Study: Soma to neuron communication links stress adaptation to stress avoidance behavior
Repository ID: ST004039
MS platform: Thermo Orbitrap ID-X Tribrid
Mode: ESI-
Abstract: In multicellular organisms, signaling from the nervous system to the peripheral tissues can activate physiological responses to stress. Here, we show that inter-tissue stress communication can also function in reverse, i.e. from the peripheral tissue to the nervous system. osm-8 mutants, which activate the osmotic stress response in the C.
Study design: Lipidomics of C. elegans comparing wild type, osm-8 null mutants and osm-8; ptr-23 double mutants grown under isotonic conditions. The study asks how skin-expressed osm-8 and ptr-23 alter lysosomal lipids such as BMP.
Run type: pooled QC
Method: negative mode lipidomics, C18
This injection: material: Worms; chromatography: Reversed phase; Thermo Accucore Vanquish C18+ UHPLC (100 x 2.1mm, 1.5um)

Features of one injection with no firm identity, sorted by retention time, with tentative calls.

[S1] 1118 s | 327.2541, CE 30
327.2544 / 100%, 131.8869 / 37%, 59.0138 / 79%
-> Ion formula probably C19H35O4-. This scan alone may not settle the call. The spectrum may be mixed.
Assigned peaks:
- 327.2544 precursor
- 59.0138 C2H3O2-

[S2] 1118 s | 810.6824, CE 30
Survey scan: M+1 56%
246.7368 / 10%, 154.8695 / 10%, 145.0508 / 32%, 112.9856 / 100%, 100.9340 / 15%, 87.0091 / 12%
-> No annotation.

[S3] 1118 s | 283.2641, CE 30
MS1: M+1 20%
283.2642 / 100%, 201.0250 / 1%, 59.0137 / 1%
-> Ion C18H35O2-, likely [M-H]- of C18H36O2; structure open. Likely class: Fatty Acyls.
Assigned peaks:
- 283.2642 precursor
- 59.0137 C2H3O2-

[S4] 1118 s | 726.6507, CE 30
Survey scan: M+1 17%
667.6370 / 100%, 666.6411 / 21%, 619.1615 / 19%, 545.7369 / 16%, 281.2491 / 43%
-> Candidate ion formulas, none certain: C46H84N3O3-, score 0.42.

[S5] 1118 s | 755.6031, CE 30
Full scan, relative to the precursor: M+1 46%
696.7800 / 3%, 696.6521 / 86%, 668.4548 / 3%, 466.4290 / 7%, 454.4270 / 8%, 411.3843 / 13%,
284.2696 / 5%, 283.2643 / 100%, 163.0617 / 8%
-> Ion formula probably C44H83O9-. This scan alone may not settle the call.
Assigned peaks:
- 411.3843 C26H51O3-
- 283.2643 C18H35O2-
- 163.0617 C6H11O5-

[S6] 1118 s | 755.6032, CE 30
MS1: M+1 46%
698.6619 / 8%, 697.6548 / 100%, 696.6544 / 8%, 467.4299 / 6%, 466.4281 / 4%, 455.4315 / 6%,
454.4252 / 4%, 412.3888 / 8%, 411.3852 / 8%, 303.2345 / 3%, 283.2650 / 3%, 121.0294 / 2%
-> Ion formula probably C44H83O9-. This scan alone may not settle the call. Some main peaks are unassigned, so the spectrum may be mixed.

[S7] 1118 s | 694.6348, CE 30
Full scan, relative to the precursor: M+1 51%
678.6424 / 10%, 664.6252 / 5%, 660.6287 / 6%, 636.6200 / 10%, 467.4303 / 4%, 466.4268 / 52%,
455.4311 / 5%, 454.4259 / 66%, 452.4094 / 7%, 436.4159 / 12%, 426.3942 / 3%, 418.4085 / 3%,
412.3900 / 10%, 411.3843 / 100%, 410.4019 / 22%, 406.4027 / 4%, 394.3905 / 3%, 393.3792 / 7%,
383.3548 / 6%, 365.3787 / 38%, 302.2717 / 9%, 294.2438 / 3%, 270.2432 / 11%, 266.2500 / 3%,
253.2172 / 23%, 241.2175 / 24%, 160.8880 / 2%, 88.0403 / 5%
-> Ion C43H84NO5-, likely [M-H]- of C43H85NO5; structure open.
Assigned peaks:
- 664.6252 C42H82NO4-
- 466.4268 C29H56NO3-
- 454.4259 C28H56NO3-
- 436.4159 C28H54NO2-
- 411.3843 C26H51O3-
- 365.3787 C25H49O-
- 270.2432 C16H32NO2-
- 253.2172 C16H29O2-
- 241.2175 C15H29O2-
- 88.0403 C3H6NO2-

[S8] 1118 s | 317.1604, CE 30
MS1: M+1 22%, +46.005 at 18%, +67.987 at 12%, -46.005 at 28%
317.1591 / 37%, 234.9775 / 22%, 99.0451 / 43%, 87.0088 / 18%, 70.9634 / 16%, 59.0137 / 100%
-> Ion formula C15H25O7-; adduct and structure open. This scan alone may not settle the call.
Assigned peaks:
- 317.1591 precursor
- 99.0451 C5H7O2-
- 87.0088 C3H3O3-
- 59.0137 C2H3O2-

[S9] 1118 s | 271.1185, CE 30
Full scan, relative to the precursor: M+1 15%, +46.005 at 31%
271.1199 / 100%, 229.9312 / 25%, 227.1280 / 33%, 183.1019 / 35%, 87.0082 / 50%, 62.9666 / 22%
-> Ion formula probably C13H19O6-.
Assigned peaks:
- 271.1199 precursor
- 227.1280 C12H19O4-
- 183.1019 C10H15O3-
- 87.0082 C3H3O3-

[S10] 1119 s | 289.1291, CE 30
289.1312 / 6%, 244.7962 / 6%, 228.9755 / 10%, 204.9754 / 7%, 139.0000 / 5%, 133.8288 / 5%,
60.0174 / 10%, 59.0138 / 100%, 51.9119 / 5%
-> Ion formula probably C13H21O7-. This scan alone may not settle the call. The spectrum may be mixed.
Assigned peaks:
- 289.1312 precursor
- 59.0138 C2H3O2-

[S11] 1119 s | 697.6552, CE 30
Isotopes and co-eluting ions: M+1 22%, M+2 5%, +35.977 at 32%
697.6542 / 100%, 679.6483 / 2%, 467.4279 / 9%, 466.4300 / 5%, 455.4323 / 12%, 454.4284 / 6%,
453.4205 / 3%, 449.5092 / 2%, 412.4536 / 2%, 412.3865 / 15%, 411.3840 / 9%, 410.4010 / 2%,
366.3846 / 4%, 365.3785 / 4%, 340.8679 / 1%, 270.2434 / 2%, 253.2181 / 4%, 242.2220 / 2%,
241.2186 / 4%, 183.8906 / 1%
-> Ion formula probably C43H86NO5-. What was isolated is the M+1 isotope of that ion.

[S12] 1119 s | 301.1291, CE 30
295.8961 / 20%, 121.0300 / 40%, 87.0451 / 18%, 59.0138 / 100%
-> Ion formula C14H21O7-; adduct and structure open. This scan alone may not settle the call. The spectrum may be mixed.
Assigned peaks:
- 121.0300 C7H5O2-
- 87.0451 C4H7O2-
- 59.0138 C2H3O2-

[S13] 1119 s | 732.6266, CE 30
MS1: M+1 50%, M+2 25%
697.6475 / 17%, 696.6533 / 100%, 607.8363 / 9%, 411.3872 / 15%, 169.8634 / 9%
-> Tentatively the lipid Cer 43:0;O4 (C43H87NO5, [M+Cl]-). This ion alone may not settle the call.
Assigned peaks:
- 696.6533 C43H86NO5-

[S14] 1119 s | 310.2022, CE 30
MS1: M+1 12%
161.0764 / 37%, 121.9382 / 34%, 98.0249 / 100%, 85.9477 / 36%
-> Ion formula probably C17H28NO4-. This scan alone may not settle the call. Some main peaks are unassigned, so the spectrum may be mixed.

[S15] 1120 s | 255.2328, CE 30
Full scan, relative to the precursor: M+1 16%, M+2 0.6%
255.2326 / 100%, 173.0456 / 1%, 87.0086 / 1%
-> Ion formula probably C16H31O2-. May be an in-source fragment.

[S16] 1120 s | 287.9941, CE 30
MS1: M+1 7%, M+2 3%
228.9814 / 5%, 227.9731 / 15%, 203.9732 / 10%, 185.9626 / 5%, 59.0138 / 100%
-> Mass differences fit C2H4O2 to 227.9731. Candidate ion formulas, none certain: C8H8N3O5P2-, score 0.67; C6H11NO8PS-, score 0.16. The first would be C8H9N3O5P2 as [M-H]-. If C8H8N3O5P2-: peaks explained: 227.9731 C6H4N3O3P2-, 203.9732 C4H4N3O3P2-, 59.0138 C2H3O2-.
